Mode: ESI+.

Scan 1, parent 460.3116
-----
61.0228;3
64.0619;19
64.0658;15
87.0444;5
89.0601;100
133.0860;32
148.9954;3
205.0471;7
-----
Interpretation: Fragments with one fitting formula: 89.0601 C4H9O2+. It comes off at 1.7 min.

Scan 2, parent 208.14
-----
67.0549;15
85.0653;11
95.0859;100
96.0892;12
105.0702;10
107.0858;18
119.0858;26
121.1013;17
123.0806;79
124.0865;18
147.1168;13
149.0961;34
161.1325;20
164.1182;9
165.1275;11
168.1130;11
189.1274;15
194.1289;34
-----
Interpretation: No annotation. It comes off at 1.7 min.

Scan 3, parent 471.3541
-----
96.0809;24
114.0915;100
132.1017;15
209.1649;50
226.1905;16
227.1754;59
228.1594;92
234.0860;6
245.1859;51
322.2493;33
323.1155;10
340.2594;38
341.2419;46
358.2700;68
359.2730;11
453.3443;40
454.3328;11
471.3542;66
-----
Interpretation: Fragments with one fitting formula: 114.0915 C6H12NO+, 96.0809 C6H10N+. It comes off at 1.7 min.

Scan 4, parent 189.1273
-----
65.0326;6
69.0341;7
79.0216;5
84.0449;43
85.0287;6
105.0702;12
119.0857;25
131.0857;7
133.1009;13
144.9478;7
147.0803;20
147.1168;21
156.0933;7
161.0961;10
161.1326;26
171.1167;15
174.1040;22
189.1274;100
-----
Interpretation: Fragments with one fitting formula: 171.1167 C13H15+, 161.1326 C12H17+, 147.1168 C11H15+, 131.0857 C10H11+, 119.0857 C9H11+, 105.0702 C8H9+, 69.0341 C4H5O+. It comes off at 1.7 min.

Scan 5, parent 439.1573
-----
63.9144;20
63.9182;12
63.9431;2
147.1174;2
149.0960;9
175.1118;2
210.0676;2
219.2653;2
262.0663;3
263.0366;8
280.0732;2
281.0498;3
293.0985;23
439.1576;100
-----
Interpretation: Fragments with one fitting formula: 147.1174 C11H15+. It comes off at 1.6 min.

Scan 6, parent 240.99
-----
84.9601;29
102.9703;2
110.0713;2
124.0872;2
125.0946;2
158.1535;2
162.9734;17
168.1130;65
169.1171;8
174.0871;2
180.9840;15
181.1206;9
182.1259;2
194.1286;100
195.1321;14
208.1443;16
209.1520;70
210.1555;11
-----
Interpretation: Reads as inorganic or metal-containing ion. A better scan would help confirm this. It comes off at 1.7 min.

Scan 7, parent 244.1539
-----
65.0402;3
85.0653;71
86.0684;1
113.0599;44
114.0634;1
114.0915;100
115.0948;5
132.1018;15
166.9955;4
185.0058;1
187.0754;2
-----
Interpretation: Fragments with one fitting formula: 114.0915 C6H12NO+, 113.0599 C6H9O2+, 85.0653 C5H9O+. It comes off at 1.6 min.

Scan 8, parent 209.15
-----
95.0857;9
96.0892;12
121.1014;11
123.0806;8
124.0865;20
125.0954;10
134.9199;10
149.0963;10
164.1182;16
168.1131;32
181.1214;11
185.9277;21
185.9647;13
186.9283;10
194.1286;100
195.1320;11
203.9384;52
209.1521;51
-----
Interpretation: Fragments with one fitting formula: 164.1182 C9H14N3+, 124.0865 C6H10N3+. It comes off at 1.7 min.

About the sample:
Organism or sample type: Euphorbiaceae
MS platform: Q-Exactive Plus
Preparation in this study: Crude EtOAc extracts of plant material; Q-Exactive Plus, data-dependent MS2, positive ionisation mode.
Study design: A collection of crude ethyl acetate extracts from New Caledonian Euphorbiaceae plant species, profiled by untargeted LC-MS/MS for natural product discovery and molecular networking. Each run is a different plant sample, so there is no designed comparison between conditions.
Method: Q-Exactive Plus, ddMS2, positive mode
Extract: ethyl acetate
Setting: New Caledonia
Material: plant crude extract
Data set: New Caledonian Euphorbiaceae part1
